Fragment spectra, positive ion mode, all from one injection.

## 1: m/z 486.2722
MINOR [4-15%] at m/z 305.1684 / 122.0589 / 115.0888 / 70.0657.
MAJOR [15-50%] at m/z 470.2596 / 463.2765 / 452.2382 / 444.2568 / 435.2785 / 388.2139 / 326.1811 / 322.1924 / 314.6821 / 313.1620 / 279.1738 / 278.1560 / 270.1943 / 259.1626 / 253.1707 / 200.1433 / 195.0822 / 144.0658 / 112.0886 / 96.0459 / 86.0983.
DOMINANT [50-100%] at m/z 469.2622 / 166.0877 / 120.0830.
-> Precursor loses C2H2O to 444.2568. Small ions: 70.0657 C4H8N+. Retention time: 4.5 min.

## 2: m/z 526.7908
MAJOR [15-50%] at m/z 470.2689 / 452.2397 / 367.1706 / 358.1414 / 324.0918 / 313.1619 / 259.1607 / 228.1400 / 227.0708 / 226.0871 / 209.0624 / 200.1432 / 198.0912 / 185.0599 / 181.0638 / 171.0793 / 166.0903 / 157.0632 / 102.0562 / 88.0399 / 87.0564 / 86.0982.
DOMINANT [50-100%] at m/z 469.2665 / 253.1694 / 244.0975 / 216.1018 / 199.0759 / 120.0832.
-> Small ions: 102.0562 C4H8NO2+, 88.0399 C3H6NO2+, 87.0564 C3H7N2O+. Retention time: 4.5 min.

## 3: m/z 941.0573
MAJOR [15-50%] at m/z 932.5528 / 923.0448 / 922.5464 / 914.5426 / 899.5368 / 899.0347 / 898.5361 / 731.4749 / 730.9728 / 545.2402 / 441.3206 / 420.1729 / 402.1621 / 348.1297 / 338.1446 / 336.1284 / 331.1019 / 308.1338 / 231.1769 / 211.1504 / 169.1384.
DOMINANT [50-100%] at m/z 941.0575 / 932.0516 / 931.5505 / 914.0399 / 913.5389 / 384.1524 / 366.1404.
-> Precursor loses H2O to 923.0448, HCN to 914.0399. Retention time: 4.8 min.

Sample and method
Source given for the study: food metagenome
Acquired on: maXis
Preparation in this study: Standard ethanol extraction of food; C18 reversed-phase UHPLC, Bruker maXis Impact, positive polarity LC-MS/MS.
Study design: Untargeted metabolomics of a plate of diverse complex foods from the Global FoodOmics project, extracted with ethanol. The runs cover many different foods with no controlled comparison, plus solvent blanks and a standard mix.
Material: Sour_cream
Extract: ethanol
Method: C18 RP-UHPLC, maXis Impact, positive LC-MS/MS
Dataset: GFOP - Food - Plate13 complex
